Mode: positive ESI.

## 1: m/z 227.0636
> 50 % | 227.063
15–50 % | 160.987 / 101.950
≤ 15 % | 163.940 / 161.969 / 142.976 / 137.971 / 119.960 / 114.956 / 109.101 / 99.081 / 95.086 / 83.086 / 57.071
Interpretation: No formula scored well. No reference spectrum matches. Eluted at 44.2 min.

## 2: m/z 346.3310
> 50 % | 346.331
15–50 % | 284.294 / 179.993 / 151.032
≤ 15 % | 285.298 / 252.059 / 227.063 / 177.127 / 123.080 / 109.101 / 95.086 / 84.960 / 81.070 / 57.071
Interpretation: The ion is C20H44NO3+. This scan alone may not settle the call. Eluted at 44.2 min.

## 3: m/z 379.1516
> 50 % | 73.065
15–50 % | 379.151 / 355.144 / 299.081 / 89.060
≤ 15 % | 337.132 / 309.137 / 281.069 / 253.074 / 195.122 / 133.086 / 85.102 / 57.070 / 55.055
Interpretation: Fragments with one fitting formula: 133.086 C6H13O3+, 89.060 C4H9O2+, 85.102 C6H13+, 73.065 C4H9O+, 57.070 C4H9+. No formula scored well. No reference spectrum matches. Eluted at 44.3 min.

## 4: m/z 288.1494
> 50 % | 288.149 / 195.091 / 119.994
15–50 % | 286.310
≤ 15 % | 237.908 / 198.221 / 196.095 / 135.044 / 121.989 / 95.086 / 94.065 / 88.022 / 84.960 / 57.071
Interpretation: C19H18N3+; most likely C19H17N3 as [M+H]+. No structure assigned. Eluted at 44.3 min.

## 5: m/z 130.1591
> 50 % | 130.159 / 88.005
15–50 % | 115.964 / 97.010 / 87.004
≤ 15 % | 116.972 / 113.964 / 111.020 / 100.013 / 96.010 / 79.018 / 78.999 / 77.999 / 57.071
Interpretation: The ion is C8H20N+. Possibly formed in the source. Much of the strong signal is not assigned to this ion. Eluted at 44.3 min.

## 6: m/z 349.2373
> 50 % | 88.022 / 72.081
15–50 % | 347.334 / 247.169 [C16H23O2+] / 171.119 / 147.117 [C11H15+] / 133.102 [C10H13+] / 121.102 [C9H13+] / 119.085 [C9H11+] / 107.086 [C8H11+] / 105.070 [C8H9+] / 93.070 [C7H9+] / 81.070 [C6H9+] / 79.055 [C6H7+]
Interpretation: The ion is C21H33O4+. Eluted at 44.3 min.

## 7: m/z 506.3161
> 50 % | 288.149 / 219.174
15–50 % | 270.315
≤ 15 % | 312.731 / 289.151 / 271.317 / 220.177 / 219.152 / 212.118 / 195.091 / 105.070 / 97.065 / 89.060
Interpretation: No formula scored well. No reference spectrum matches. Eluted at 44.3 min.

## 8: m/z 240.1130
> 50 % | 195.091 [C13H11N2+ loss of CH3NO] / 119.060 [C7H7N2+] / 119.049 [C8H7O+]
15–50 % | 240.113 [C14H14N3O+ precursor] / 223.086 [C14H11N2O+ loss of NH3] / 200.237 / 200.201 / 122.060 [C7H8NO+] / 120.053 / 98.976 / 94.065 [C6H8N+]
≤ 15 % | 176.959 / 89.060 / 57.071 [C4H9+]
Interpretation: C14H14N3O+; most likely C14H13N3O as [M+H]+. No structure assigned. Eluted at 44.3 min.

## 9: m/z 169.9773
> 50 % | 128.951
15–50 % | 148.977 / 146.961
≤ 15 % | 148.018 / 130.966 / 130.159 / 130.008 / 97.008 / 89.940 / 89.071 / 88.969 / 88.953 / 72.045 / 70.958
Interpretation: Reads as inorganic or metal-containing ion. Eluted at 44.3 min.

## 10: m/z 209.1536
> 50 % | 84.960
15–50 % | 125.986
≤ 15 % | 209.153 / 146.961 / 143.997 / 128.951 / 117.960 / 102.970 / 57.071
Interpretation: Ion formula probably C13H21O2+. This spectrum alone may not be enough to confirm it. Much of the strong signal is not assigned to this ion. Eluted at 44.3 min.

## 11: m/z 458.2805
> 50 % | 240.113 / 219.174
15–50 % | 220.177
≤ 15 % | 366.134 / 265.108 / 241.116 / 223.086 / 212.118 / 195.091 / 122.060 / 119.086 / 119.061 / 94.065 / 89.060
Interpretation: Fragments with one fitting formula: 119.061 C7H7N2+, 94.065 C6H8N+, 89.060 C4H9O2+. No formula scored well. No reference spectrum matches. Eluted at 44.4 min.

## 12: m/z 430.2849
> 50 % | 219.174 [C15H23O+] / 212.118 [C13H14N3+]
15–50 % | 220.177
≤ 15 % | 430.285 [C28H36N3O+ precursor] / 213.121
Interpretation: Ion formula probably C28H36N3O+. Eluted at 44.4 min.
Structure candidates for C28H35N3O [M+H]+, most likely first: 0.13 CC(C)(C)c1cc(CNC(=Nc2ccccc2)Nc2ccccc2)cc(C(C)(C)C)c1O (in silico) | 0.87 other

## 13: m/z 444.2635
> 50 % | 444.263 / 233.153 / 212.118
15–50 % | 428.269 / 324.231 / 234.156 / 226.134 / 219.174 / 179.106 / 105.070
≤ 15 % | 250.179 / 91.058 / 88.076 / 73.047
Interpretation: Fragments with one fitting formula: 105.070 C8H9+, 88.076 C4H10NO+. No formula scored well. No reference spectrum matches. Eluted at 44.4 min.

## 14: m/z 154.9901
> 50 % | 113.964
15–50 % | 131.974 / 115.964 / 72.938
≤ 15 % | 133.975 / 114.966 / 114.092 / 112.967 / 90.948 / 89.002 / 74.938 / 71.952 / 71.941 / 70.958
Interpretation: Reads as inorganic or metal-containing ion. Eluted at 44.4 min.

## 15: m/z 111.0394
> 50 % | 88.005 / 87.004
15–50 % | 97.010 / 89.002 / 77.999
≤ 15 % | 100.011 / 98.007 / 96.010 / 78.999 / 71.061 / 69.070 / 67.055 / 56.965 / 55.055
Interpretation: No formula scored well. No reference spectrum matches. Eluted at 44.4 min.

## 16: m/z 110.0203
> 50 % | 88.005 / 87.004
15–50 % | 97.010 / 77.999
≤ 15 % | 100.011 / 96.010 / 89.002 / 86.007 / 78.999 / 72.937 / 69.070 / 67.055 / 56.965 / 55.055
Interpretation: Probably not a sample metabolite as such: magnesium adduct ion, MgC2H4N3O+. Eluted at 44.4 min.

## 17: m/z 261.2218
> 50 % | 261.220 [C18H29O+ precursor] / 243.210 [C18H27+ loss of H2O] / 204.138 / 163.148 [C12H19+ loss of C6H10O] / 149.132 [C11H17+] / 135.117 [C10H15+] / 121.101 [C9H13+]
15–50 % | 149.023 / 119.049 [C8H7O+] / 109.101 [C8H13+] / 107.086 [C8H11+] / 95.086 [C7H11+] / 93.070 [C7H9+] / 81.070 [C6H9+]
Interpretation: The ion is C18H29O+. Eluted at 44.4 min.

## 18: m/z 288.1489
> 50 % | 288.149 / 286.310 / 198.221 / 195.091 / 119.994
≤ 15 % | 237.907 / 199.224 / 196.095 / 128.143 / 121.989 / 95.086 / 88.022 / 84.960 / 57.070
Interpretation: C19H18N3+; most likely C19H17N3 as [M+H]+. No structure assigned. Much of the strong signal is not assigned to this ion. Eluted at 44.4 min.

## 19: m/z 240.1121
> 50 % | 119.049 [C8H7O+]
15–50 % | 195.091 [C13H11N2+ loss of CH3NO] / 120.053 / 119.060 [C7H7N2+] / 98.976 / 94.065 [C6H8N+]
≤ 15 % | 240.112 [C14H14N3O+ precursor] / 237.043 / 223.086 [C14H11N2O+ loss of NH3] / 219.032 / 200.237 / 200.201 / 122.060 [C7H8NO+] / 116.986
Interpretation: Ion formula probably C14H14N3O+. This scan alone may not settle the call. Eluted at 44.5 min.

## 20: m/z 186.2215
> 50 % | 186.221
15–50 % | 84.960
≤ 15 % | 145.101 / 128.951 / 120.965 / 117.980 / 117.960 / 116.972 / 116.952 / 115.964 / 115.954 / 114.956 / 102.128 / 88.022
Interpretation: Reads as inorganic or metal-containing ion. Eluted at 44.5 min.

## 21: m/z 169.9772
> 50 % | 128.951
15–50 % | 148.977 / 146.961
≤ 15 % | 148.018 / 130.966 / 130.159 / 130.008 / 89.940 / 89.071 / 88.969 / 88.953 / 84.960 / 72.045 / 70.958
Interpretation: Reads as inorganic or metal-containing ion. Eluted at 44.5 min.

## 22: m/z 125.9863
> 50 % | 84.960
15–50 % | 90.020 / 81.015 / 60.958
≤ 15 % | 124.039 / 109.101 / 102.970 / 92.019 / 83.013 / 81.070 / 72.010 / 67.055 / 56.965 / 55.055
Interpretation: No formula scored well. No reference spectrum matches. Eluted at 44.5 min.

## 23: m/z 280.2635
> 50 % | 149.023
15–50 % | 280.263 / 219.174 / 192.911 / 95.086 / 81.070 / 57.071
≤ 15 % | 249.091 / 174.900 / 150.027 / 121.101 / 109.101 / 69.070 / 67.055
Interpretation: The ion is C18H34NO+. Much of the strong signal is not assigned to this ion. Eluted at 44.5 min.

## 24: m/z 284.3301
> 50 % | 284.330 [C19H42N+ precursor] / 186.221 [C12H28N+ loss of C7H14]
15–50 % | 198.221 [C13H28N+ loss of C6H14] / 99.081
≤ 15 % | 233.900 / 187.224 / 128.143 [C8H18N+] / 121.102 / 119.049 / 109.101 / 95.086 / 89.060 / 81.070 / 57.071 [C4H9+]
Interpretation: Ion formula probably C19H42N+. Eluted at 44.5 min.

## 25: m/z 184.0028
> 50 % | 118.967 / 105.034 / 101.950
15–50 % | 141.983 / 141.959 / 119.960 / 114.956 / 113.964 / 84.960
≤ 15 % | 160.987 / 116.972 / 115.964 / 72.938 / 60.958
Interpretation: Reads as inorganic or metal-containing ion. Eluted at 44.6 min.

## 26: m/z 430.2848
> 50 % | 219.174 [C15H23O+] / 212.118 [C13H14N3+]
15–50 % | 220.177
≤ 15 % | 430.285 [C28H36N3O+ precursor] / 213.121
Interpretation: Ion formula probably C28H36N3O+. Eluted at 44.6 min.
Structure candidates for C28H35N3O [M+H]+, most likely first: 0.13 CC(C)(C)c1cc(CNC(=Nc2ccccc2)Nc2ccccc2)cc(C(C)(C)C)c1O (in silico) | 0.87 other

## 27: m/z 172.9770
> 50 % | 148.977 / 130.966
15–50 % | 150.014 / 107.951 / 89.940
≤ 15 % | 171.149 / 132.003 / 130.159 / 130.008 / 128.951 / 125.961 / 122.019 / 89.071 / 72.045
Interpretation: Reads as inorganic or metal-containing ion. Eluted at 44.6 min.

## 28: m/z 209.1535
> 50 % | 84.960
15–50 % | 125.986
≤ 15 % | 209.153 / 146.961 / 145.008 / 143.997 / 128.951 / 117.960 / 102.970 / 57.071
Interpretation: Ion formula probably C13H21O2+. This spectrum alone may not be enough to confirm it. Much of the strong signal is not assigned to this ion. Eluted at 44.6 min.

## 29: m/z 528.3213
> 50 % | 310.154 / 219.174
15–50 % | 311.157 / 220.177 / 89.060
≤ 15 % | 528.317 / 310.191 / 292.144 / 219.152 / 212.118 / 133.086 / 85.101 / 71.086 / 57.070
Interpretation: Fragments with one fitting formula: 133.086 C6H13O3+, 89.060 C4H9O2+. No formula scored well. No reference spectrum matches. Eluted at 44.6 min.

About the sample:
Source: Nelumbo nucifera
Acquired on: Q Exactive
Study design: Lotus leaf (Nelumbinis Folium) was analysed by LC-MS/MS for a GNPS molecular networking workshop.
Sample metadata: method: Q Exactive; material: leaf
Study: Workshop molecular network
